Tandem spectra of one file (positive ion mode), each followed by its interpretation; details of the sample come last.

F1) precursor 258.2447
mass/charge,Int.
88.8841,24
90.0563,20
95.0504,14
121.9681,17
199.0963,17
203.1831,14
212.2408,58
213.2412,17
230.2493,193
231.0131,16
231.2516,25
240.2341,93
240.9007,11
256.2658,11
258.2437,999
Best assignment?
Ion formula C15H32NO2+; adduct and structure open. This scan alone may not settle the call. RT = 262 s.
Peak assignments: 258.2437 = precursor | 240.2341 = C15H30NO+ | 230.2493 = C14H32NO+ | 95.0504 = C6H7O+ | 90.0563 = C3H8NO2+

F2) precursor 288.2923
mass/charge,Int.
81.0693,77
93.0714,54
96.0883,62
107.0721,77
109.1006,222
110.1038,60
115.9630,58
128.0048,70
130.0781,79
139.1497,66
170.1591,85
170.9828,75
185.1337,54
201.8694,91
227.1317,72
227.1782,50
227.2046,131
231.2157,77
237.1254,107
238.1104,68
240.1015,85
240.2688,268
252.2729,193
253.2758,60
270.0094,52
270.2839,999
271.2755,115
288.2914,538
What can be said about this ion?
Tentative composition C17H38NO2+. RT = 285 s

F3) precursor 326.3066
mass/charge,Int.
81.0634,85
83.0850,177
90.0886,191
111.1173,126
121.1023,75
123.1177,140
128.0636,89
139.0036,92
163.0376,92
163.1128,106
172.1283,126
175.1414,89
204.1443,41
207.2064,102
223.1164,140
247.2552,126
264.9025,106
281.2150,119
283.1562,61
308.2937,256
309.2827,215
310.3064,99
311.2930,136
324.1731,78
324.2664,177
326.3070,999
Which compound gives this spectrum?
Ion formula C20H40NO2+; adduct and structure open. RT = 330 s

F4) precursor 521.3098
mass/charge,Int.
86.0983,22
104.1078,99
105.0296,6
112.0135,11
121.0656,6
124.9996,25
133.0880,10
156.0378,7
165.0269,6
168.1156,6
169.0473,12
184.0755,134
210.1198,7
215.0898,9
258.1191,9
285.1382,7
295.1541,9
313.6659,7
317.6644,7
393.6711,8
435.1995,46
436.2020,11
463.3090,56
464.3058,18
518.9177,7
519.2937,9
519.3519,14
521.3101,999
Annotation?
By mass alone: 104.1078 C5H14NO+, 86.0983 C5H12N+. Often a marker: 104.1078 (choline); isomers are possible. RT = 285 s

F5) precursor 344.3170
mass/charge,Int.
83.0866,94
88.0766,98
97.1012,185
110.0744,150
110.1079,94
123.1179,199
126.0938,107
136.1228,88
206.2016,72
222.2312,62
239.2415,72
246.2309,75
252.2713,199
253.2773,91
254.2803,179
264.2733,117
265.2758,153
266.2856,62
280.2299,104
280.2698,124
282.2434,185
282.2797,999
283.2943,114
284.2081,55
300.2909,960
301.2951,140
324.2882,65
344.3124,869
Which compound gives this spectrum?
Tentative formulas, best first: C20H42NO3+, score 0.57. If C20H42NO3+: fragment formulas: 300.2909 C18H38NO2+, 282.2797 C18H36NO+, 282.2434 C17H32NO2+, 266.2856 C18H36N+, 252.2713 C17H34N+, 123.1179 C9H15+, 97.1012 C7H13+, 88.0766 C4H10NO+, 83.0866 C6H11+. RT = 329 s

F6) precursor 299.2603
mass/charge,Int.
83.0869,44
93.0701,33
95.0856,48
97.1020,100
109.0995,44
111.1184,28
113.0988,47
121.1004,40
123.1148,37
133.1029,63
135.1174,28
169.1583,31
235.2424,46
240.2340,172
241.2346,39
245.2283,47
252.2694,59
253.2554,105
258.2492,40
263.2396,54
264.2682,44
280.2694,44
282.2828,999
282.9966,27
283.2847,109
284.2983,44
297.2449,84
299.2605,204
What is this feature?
Ion formula C18H35O3+; adduct and structure open. Much of the strong signal is not assigned to this ion. RT = 309 s

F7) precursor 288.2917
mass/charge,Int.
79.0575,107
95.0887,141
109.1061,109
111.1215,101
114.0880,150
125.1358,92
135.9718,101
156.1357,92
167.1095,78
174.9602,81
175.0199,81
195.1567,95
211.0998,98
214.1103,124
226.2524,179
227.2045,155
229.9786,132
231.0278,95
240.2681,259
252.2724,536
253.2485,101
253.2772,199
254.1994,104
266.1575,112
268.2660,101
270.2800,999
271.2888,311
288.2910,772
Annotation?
Tentative composition C17H38NO2+. RT = 291 s

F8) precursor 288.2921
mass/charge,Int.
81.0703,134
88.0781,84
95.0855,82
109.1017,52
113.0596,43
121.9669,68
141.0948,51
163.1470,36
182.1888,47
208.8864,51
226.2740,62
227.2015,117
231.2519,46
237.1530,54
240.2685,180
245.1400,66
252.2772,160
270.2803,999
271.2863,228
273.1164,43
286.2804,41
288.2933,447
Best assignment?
Tentative composition C17H38NO2+. RT = 292 s.
Peak assignments: 288.2933 = precursor | 270.2803 = C17H36NO+ | 240.2685 = C16H34N+ | 109.1017 = C8H13+ | 95.0855 = C7H11+ | 81.0703 = C6H9+

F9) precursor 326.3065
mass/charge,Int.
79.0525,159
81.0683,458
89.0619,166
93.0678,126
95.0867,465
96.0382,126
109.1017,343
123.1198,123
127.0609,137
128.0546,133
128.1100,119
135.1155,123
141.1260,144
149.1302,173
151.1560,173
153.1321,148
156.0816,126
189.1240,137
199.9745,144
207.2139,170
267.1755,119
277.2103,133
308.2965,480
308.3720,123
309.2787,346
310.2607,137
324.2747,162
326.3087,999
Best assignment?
Ion formula C20H40NO2+; adduct and structure open. Much of the strong signal is not assigned to this ion. RT = 332 s

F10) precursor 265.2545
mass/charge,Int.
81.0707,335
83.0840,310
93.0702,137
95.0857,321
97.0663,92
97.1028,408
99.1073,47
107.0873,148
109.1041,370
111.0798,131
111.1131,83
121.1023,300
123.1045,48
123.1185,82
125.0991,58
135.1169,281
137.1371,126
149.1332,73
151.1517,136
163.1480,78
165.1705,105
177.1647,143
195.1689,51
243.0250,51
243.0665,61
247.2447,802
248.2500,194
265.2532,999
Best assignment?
Ion formula C18H33O+; adduct and structure open. RT = 305 s.
Peak assignments: 265.2532 = precursor | 247.2447 = C18H31+ | 177.1647 = C13H21+ | 163.1480 = C12H19+ | 149.1332 = C11H17+ | 135.1169 = C10H15+ | 123.1185 = C9H15+ | 121.1023 = C9H13+ | 111.0798 = C7H11O+ | 107.0873 = C8H11+ | 97.1028 = C7H13+ | 97.0663 = C6H9O+ | 95.0857 = C7H11+ | 93.0702 = C7H9+ | 81.0707 = C6H9+

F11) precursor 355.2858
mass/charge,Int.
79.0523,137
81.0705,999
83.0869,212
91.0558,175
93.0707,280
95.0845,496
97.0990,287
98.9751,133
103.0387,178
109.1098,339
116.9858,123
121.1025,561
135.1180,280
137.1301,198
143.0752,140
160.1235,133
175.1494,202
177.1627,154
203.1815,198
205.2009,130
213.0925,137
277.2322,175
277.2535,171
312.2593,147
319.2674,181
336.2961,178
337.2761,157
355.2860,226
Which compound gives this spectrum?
Ion formula C21H39O4+; adduct and structure open. RT = 321 s

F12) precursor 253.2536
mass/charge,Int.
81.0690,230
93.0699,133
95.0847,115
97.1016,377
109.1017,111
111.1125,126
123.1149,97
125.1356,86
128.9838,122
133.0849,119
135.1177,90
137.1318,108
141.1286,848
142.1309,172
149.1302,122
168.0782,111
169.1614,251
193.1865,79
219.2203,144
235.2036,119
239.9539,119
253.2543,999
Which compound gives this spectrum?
Tentative composition C17H33O+. RT = 315 s.
Peak assignments: 253.2543 = precursor | 141.1286 = C9H17O+ | 135.1177 = C10H15+ | 109.1017 = C8H13+ | 97.1016 = C7H13+ | 95.0847 = C7H11+ | 93.0699 = C7H9+ | 81.0690 = C6H9+

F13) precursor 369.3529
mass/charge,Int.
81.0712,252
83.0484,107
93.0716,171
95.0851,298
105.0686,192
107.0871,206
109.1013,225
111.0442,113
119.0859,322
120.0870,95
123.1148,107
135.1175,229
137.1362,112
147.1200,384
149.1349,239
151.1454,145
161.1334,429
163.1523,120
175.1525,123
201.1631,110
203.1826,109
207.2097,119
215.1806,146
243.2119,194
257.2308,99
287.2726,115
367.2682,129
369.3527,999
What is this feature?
Ion formula C27H45+; adduct and structure open. RT = 319 s

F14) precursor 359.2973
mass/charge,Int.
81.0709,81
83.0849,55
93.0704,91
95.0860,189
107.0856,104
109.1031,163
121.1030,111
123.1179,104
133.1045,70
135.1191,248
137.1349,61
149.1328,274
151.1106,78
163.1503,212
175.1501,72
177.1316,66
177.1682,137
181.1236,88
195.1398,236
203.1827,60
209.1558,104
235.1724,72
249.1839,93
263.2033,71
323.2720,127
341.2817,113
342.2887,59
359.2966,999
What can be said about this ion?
[M+H-H2O]+ of C24H40O3; best candidate, uncertain: Lithocholic acid, CC(CCC(=O)O)C1CCC2C3CCC4CC(O)CCC4(C)C3CCC12C. Likely class: Steroids and steroid derivatives. RT = 294 s.
Chance of each structure for C24H40O3 [M+H-H2O]+: Lithocholic acid, CC(CCC(=O)O)C1CCC2C3CCC4CC(O)CCC4(C)C3CCC12C: 52% | CC(CCC(=O)O)C1CCC2C3CCC4(O)CCCCC4(C)C3CCC12C: 4% | CC(CCC(=O)O)C1CCC2C3CCC4CCCC(O)C4(C)C3CCC12C: 4% | other: 40%
Peak assignments: 359.2966 = precursor | 263.2033 = C17H27O2+ | 235.1724 = C15H23O2+ | 209.1558 = C13H21O2+ | 195.1398 = C12H19O2+ | 181.1236 = C11H17O2+ | 175.1501 = C13H19+ | 163.1503 = C12H19+ | 149.1328 = C11H17+ | 123.1179 = C9H15+ | 121.1030 = C9H13+ | 109.1031 = C8H13+ | 107.0856 = C8H11+ | 95.0860 = C7H11+ | 93.0704 = C7H9+ | 83.0849 = C6H11+ | 81.0709 = C6H9+

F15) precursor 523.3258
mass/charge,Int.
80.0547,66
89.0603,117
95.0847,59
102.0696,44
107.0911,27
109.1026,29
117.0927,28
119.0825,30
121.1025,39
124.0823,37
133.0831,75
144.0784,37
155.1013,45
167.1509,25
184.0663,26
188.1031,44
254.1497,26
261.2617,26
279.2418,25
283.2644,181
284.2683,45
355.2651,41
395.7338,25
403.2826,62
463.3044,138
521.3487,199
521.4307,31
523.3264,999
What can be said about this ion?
Tentative composition C27H48NaO8+. This scan alone may not settle the call. RT = 330 s.
Chance of each structure for C27H48O8 [M+Na]+: 2,3-diacetyloxypropyl 12-acetyloxyoctadecanoate, CCCCCCC(CCCCCCCCCCC(=O)OCC(COC(C)=O)OC(C)=O)OC(C)=O: 28% | CCCCCCCC(CCCCCCCCCC(=O)OCC(COC(C)=O)OC(C)=O)OC(C)=O: 3% | other: 69%
Peak assignments: 523.3264 = precursor | 463.3044 = C25H44NaO6+ | 403.2826 = C23H40NaO4+ | 283.2644 = C18H35O2+ | 121.1025 = C9H13+ | 117.0927 = C6H13O2+ | 109.1026 = C8H13+

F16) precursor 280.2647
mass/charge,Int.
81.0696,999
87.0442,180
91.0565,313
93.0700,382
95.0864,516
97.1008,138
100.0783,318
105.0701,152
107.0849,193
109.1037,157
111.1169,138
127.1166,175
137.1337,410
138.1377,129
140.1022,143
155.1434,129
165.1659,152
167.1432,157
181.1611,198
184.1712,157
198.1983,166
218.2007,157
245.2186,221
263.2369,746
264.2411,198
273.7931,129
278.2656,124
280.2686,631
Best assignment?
Tentative formulas, best first: C18H34NO+, score 0.74. Top candidate: [M+H]+ of C18H33NO. If C18H34NO+: main product ions: 263.2369 C18H31O+, 184.1712 C11H22NO+, 181.1611 C12H21O+, 167.1432 C11H19O+, 165.1659 C12H21+, 155.1434 C10H19O+, 137.1337 C10H17+, 111.1169 C8H15+, 107.0849 C8H11+, 105.0701 C8H9+, 97.1008 C7H13+, 95.0864 C7H11+, 93.0700 C7H9+, 81.0696 C6H9+. RT = 326 s

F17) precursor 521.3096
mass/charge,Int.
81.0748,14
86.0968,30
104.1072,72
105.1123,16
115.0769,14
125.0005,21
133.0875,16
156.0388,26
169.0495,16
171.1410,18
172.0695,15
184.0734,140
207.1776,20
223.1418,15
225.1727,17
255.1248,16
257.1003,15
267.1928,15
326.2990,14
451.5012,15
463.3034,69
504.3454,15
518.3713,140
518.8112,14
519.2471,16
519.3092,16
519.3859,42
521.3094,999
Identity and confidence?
By mass alone: 104.1072 C5H14NO+, 86.0968 C5H12N+. Often a marker: 104.1072 (choline); isomers are possible. RT = 287 s

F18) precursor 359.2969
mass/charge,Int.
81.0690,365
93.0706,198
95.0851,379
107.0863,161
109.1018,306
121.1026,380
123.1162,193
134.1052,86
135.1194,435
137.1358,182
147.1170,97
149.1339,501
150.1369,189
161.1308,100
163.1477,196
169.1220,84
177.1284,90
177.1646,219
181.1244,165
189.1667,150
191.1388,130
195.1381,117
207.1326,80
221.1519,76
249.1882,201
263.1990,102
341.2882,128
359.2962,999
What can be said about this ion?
[M+H-H2O]+ of C24H40O3; best candidate, uncertain: Lithocholic acid, CC(CCC(=O)O)C1CCC2C3CCC4CC(O)CCC4(C)C3CCC12C. RT = 292 s.
Chance of each structure for C24H40O3 [M+H-H2O]+: Lithocholic acid, CC(CCC(=O)O)C1CCC2C3CCC4CC(O)CCC4(C)C3CCC12C: 59% | CC(CCC(=O)O)C1CCC2C3CCC4CCCC(O)C4(C)C3CCC12C: 4% | 7alpha-Hydroxy-5beta-cholan-24-oic Acid, CC(CCC(=O)O)C1CCC2C3C(O)CC4CCCCC4(C)C3CCC12C: 3% | other: 34%
Peak assignments: 359.2962 = precursor | 341.2882 = C24H37O+ | 249.1882 = C16H25O2+ | 195.1381 = C12H19O2+ | 181.1244 = C11H17O2+ | 177.1646 = C13H21+ | 177.1284 = C12H17O+ | 169.1220 = C10H17O2+ | 163.1477 = C12H19+ | 149.1339 = C11H17+ | 147.1170 = C11H15+ | 123.1162 = C9H15+ | 121.1026 = C9H13+ | 109.1018 = C8H13+ | 107.0863 = C8H11+ | 95.0851 = C7H11+ | 93.0706 = C7H9+ | 81.0690 = C6H9+

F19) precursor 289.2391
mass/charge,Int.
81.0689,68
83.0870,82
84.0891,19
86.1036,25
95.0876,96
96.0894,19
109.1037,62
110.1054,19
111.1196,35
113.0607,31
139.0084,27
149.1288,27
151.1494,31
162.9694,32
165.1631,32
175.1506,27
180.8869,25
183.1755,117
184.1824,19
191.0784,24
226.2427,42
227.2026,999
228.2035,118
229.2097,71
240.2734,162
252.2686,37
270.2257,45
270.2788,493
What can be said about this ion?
Tentative composition C16H33O4+. This scan alone may not settle the call. RT = 287 s.
Chance of each structure for C16H32O4 [M+H]+: Diethylene glycol monolaurate, CCCCCCCCCCCC(=O)OCCOCCO: 24% | 2-(1-hydroxyethoxy)ethyl 2-ethyl-5,6,6-trimethylheptanoate, CCC(CCC(C)C(C)(C)C)C(=O)OCCOC(C)O: 3% | other: 73%
Peak assignments: 227.2026 = C14H27O2+ | 183.1755 = C12H23O+ | 83.0870 = C6H11+

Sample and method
Species: Homo sapiens
Acquired on: maXis
This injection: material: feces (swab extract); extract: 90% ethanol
Study: AMG 500 09202016
Keywords: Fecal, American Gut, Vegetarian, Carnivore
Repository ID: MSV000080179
